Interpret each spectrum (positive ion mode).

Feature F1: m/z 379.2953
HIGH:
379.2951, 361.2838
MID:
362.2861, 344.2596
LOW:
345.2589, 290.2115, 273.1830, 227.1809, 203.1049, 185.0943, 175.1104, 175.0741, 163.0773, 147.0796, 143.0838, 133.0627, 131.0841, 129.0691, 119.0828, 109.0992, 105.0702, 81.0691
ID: Mass differences fit H2O to 361.2838. Tentative composition C22H39N2O3+. This scan alone may not settle the call. Confidence 0.79. tR 194 s.

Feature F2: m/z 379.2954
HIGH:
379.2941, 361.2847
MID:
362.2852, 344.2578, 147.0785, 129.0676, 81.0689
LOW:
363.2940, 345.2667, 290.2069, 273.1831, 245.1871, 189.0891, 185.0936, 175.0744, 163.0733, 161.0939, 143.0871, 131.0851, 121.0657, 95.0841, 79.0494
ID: Mass differences fit H2O + NH3 to 344.2578. Tentative composition C22H39N2O3+. This scan alone may not settle the call. tR 195 s.

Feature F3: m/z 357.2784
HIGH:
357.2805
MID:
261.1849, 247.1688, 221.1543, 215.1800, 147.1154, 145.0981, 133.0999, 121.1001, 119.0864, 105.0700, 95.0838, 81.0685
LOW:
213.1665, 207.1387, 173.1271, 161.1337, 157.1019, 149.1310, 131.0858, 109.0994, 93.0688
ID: Small ions: 147.1154 C11H15+, 133.0999 C10H13+, 121.1001 C9H13+, 93.0688 C7H9+. tR 195 s.

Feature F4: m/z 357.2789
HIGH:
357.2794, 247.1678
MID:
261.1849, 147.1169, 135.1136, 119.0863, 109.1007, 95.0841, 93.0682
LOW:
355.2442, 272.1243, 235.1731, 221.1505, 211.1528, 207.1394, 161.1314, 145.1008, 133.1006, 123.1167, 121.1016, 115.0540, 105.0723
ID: Small ions: 161.1314 C12H17+, 145.1008 C11H13+, 133.1006 C10H13+, 115.0540 C9H7+, 109.1007 C8H13+. tR 196 s.

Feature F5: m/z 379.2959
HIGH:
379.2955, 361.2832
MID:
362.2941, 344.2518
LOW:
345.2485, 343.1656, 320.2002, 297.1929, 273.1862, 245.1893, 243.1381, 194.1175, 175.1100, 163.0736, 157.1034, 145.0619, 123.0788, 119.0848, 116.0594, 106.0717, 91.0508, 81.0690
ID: Mass differences fit H2O to 361.2832. Small ions: 119.0848 C9H11+, 81.0690 C6H9+. tR 196 s.

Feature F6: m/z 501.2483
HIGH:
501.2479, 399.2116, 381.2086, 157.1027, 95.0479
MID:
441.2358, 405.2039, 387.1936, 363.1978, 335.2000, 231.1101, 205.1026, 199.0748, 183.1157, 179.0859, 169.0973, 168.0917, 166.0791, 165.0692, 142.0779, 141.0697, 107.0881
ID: Tentative composition C28H37O8+. tR 197 s.

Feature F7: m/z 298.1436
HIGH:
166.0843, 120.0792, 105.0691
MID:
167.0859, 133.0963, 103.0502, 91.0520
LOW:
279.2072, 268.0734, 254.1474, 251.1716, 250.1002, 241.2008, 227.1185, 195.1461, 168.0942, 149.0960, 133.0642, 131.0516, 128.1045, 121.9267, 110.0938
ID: C18H20NO3+; most likely C18H19NO3 as [M+H]+. No structure assigned. Confidence 0.81. tR 199 s.
Possible structures for C18H19NO3 [M+H]+ (probability): 3-phenyl-2-(3-phenylpropanoylamino)propanoic acid, O=C(CCc1ccccc1)NC(Cc1ccccc1)C(=O)O (14%); something else (86%)

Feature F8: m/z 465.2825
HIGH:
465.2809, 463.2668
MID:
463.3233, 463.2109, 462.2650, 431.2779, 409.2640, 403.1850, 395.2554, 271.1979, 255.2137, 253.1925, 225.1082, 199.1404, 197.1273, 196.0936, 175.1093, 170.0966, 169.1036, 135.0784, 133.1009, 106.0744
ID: Tentative composition C26H41O7+. This scan alone may not settle the call. tR 201 s.

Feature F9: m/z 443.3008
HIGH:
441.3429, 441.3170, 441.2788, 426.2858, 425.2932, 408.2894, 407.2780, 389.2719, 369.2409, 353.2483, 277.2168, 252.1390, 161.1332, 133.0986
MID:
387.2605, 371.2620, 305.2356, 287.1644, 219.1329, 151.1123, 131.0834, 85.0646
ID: Mass differences fit 2 H2O to 407.2780. Small ions: 85.0646 C5H9O+. tR 201 s.

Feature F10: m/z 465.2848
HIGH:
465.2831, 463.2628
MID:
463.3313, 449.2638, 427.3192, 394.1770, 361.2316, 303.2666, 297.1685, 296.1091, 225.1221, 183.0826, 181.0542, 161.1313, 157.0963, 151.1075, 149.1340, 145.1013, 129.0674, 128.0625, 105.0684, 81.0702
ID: Tentative composition C26H41O7+. This scan alone may not settle the call. Much of the strong signal is not assigned to this ion. tR 202 s.

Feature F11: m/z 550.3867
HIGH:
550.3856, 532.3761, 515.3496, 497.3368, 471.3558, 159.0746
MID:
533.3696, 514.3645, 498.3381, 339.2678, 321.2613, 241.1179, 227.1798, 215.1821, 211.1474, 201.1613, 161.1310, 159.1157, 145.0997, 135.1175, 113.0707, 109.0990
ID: Mass differences fit 2 H2O to 514.3645. Small ions: 161.1310 C12H17+, 159.1157 C12H15+, 145.0997 C11H13+, 113.0707 C5H9N2O+. tR 203 s.

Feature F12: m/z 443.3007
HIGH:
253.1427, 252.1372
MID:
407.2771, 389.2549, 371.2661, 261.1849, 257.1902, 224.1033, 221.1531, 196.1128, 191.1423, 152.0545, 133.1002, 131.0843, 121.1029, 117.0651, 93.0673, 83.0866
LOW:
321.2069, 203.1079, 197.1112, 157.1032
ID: Mass differences fit 2 H2O to 407.2771. Small ions: 133.1002 C10H13+, 131.0843 C10H11+, 117.0651 C4H9N2O2+. tR 203 s.

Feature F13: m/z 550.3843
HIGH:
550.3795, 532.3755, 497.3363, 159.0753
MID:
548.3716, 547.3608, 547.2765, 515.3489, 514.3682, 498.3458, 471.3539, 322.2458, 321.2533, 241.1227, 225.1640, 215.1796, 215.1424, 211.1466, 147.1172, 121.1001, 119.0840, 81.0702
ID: Composition C30H52N3O6+; not identified further. tR 204 s.

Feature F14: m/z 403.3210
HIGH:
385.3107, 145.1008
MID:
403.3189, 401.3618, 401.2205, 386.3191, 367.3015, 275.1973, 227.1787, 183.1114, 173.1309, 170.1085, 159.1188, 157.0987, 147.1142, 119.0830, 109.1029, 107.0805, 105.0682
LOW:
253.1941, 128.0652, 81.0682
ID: Fragments: 173.1309 C13H17+, 145.1008 C11H13+. Tentative composition C26H43O3+. tR 206 s.

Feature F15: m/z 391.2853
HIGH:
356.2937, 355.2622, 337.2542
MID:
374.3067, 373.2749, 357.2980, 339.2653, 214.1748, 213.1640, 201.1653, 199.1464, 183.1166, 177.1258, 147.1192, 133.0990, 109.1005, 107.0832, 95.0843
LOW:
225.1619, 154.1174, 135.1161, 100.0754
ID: Mass differences fit 2 H2O to 355.2622. Composition C24H39O4+; not identified further. This scan alone may not settle the call. tR 206 s.

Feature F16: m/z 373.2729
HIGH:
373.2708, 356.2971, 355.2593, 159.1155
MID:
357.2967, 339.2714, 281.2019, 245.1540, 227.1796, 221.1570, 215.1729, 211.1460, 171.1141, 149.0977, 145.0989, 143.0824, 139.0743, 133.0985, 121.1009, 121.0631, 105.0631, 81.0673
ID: Composition C24H37O3+; not identified further. Much of the strong signal is not assigned to this ion. tR 206 s.

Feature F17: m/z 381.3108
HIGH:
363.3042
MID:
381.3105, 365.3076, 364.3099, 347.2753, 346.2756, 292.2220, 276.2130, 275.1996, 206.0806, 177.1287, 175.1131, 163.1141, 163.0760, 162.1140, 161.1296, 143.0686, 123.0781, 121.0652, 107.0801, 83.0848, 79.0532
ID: Tentative composition C22H41N2O3+. This scan alone may not settle the call. tR 206 s.

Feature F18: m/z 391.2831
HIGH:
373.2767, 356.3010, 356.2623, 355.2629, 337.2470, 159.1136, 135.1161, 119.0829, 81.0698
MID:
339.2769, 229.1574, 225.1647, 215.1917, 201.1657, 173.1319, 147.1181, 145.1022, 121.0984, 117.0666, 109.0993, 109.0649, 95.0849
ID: Composition C24H39O4+; not identified further. Much of the strong signal is not assigned to this ion. tR 207 s.

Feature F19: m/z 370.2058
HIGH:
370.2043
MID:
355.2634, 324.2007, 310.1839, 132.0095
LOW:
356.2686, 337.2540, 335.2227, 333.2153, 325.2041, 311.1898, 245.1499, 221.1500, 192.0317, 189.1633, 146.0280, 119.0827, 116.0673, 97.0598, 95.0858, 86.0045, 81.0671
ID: Mass differences fit C2H4O2 to 310.1839. Tentative composition C19H32NO4S+. This scan alone may not settle the call. tR 207 s.

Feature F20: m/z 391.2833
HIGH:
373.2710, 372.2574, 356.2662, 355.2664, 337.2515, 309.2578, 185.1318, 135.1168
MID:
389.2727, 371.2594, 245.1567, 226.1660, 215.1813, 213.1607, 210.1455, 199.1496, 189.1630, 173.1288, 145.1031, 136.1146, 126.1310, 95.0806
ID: Mass differences fit H2O to 373.2710. tR 208 s.

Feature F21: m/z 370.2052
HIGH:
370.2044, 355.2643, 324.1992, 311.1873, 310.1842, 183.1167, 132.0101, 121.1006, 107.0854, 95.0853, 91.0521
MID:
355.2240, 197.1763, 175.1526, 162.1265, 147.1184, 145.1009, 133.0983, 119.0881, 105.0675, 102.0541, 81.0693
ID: Mass differences fit CH2O2 to 324.1992. Tentative composition C19H32NO4S+. This scan alone may not settle the call. tR 209 s.

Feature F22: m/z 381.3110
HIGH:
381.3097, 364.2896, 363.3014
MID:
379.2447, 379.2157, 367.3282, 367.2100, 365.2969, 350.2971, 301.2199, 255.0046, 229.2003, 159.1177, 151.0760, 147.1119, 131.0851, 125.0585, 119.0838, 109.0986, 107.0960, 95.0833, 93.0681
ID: Tentative composition C22H41N2O3+. This scan alone may not settle the call. Much of the strong signal is not assigned to this ion. tR 209 s.

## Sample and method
Species: Homo sapiens
Acquired on: maXis
Study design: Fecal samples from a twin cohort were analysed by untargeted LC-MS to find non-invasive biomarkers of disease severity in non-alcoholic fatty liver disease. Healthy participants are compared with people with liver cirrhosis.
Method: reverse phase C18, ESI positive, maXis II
Material: feces
Clinical group: healthy
Extract: methanol-water (1:1)
Study: twin study
